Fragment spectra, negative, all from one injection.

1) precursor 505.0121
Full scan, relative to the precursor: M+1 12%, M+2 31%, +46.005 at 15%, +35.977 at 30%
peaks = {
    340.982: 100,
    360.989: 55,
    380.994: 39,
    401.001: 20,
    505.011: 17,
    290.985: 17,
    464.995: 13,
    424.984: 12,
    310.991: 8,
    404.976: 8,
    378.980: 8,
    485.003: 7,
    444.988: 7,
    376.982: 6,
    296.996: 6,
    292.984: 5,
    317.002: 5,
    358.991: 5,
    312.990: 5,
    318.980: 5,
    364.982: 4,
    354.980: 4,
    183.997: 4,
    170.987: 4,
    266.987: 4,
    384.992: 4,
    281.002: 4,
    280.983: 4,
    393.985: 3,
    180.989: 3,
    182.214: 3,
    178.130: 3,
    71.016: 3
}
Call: Reads as inorganic or metal-containing ion. Retention 10.6 min. Collision energy 35.

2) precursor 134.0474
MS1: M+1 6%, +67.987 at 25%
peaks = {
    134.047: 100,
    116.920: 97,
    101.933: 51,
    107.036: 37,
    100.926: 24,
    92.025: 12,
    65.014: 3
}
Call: The ion is C5H4N5-. Some main peaks are unassigned, so the spectrum may be mixed. Retention 10.5 min. Collision energy 35.

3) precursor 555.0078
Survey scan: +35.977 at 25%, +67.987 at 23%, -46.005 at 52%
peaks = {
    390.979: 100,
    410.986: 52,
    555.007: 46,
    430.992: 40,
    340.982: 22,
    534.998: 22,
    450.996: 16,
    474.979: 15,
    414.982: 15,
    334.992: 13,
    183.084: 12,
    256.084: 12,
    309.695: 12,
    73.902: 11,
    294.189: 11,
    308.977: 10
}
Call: Reads as inorganic or metal-containing ion. Retention 11.1 min. Collision energy 35.

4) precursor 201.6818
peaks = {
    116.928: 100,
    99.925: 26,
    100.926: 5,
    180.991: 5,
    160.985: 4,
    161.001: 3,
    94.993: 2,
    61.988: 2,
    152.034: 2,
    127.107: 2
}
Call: Reads as inorganic or metal-containing ion. Retention 10.9 min. Collision energy 35.

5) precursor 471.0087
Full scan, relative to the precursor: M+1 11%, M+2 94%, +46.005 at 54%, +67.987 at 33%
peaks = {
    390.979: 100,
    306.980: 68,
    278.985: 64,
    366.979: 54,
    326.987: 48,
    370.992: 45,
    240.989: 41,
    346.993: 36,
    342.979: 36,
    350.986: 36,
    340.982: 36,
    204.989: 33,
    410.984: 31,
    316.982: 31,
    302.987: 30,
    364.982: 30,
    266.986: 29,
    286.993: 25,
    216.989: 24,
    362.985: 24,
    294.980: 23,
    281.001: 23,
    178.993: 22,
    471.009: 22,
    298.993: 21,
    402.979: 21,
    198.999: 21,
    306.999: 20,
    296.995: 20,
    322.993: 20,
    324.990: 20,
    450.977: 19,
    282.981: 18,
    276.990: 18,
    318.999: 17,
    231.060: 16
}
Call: Reads as inorganic or metal-containing ion. Retention 10.7 min. Collision energy 35.

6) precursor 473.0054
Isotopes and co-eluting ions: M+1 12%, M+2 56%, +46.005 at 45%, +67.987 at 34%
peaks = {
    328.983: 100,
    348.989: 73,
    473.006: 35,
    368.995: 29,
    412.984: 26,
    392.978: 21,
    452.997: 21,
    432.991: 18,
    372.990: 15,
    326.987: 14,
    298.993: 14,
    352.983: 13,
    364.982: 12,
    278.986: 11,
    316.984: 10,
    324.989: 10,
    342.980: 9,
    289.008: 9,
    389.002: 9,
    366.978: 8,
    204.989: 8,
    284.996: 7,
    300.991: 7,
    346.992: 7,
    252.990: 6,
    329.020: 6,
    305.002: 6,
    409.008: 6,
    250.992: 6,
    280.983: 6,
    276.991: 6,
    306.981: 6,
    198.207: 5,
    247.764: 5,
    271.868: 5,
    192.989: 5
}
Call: Reads as metal adduct ion. Retention 10.7 min. Collision energy 35.

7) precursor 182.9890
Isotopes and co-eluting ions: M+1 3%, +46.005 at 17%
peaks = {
    68.995: (100, "CF3-"),
    112.985: (80, "C2F3O2- (loss of CHF3)")
}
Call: The ion is C3HF6O2-. Retention 10.8 min. Collision energy 35.

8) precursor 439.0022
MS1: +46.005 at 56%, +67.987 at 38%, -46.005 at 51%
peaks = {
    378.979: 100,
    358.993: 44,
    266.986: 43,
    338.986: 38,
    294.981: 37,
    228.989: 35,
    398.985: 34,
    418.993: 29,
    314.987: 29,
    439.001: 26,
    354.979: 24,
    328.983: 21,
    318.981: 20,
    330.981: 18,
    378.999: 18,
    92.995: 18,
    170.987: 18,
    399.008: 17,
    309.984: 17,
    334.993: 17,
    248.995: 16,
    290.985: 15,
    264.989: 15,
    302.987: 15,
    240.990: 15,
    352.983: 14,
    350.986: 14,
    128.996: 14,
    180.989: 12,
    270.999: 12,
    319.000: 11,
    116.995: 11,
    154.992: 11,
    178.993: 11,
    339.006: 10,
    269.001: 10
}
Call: Neutral losses: HF to 418.993, C2H4O2 to 378.979. Retention 10.6 min. Collision energy 35.

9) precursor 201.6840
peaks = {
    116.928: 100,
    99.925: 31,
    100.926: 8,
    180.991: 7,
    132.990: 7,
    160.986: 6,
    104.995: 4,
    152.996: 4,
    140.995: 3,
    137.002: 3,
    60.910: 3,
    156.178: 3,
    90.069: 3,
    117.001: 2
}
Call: Reads as inorganic or metal-containing ion. The spectrum may be mixed. Retention 10.6 min. Collision energy 35.

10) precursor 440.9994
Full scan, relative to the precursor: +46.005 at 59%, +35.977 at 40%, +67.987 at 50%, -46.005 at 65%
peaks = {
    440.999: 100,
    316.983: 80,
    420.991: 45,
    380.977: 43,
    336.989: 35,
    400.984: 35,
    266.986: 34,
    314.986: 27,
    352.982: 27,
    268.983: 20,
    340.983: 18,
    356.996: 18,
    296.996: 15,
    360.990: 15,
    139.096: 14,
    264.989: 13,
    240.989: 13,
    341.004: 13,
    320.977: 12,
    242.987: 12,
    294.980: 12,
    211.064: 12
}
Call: Neutral losses: HF to 420.991, C2H4O2 to 380.977. Retention 11.0 min. Collision energy 35.

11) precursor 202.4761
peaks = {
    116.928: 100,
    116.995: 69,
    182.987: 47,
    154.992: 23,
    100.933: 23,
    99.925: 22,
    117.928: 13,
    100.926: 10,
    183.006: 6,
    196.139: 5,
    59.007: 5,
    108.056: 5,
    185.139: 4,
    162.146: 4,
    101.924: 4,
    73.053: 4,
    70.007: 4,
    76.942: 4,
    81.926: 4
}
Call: Reads as multiply charged ion. This ion alone may not settle the call. The spectrum may be mixed. Retention 10.6 min. Collision energy 35.

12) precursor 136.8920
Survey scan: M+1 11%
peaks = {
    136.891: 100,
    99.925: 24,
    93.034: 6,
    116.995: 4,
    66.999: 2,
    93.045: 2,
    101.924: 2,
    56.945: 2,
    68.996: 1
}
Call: Not annotated. Retention 10.9 min. Collision energy 35.

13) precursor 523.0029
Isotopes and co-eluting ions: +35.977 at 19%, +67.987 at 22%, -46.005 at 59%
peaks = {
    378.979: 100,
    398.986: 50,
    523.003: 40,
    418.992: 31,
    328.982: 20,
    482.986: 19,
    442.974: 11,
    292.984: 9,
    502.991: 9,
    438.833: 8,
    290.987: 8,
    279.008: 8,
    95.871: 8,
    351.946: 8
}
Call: Reads as inorganic or metal-containing ion. Retention 10.9 min. Collision energy 35.

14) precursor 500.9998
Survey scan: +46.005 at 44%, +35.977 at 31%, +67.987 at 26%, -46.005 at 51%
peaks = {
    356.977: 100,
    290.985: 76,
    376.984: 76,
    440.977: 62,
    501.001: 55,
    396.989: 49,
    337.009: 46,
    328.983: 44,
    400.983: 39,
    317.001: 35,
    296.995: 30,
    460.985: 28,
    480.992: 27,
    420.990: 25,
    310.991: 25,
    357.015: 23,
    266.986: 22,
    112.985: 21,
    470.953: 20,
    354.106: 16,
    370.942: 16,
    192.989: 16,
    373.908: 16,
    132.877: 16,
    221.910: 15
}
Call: Neutral losses: HF to 480.992, C2H4O2 to 440.977. Retention 11.1 min. Collision energy 35.

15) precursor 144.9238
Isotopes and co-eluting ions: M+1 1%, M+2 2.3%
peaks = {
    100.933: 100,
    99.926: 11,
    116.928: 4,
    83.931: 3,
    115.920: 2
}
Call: Reads as inorganic or metal-containing ion. Retention 10.7 min. Collision energy 35.

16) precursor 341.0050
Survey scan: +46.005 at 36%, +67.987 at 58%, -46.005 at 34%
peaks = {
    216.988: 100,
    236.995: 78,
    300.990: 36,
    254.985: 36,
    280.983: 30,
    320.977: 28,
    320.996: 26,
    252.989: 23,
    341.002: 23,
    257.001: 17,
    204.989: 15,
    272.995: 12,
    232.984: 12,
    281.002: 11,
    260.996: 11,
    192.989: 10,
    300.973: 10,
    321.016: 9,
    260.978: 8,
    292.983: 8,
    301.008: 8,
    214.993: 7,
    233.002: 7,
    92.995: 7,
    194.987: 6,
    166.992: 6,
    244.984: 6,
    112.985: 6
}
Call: Neutral losses: HF to 320.996, C2H4O2 to 280.983. Retention 10.7 min. Collision energy 35.

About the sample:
Sample origin: Homo sapiens
Instrument: Thermo Orbitrap Fusion Lumos Tribrid
Material: pre-infusion CD19 CAR-T cells
Clinical group: leukemia
Method: reversed-phase negative mode
Sample: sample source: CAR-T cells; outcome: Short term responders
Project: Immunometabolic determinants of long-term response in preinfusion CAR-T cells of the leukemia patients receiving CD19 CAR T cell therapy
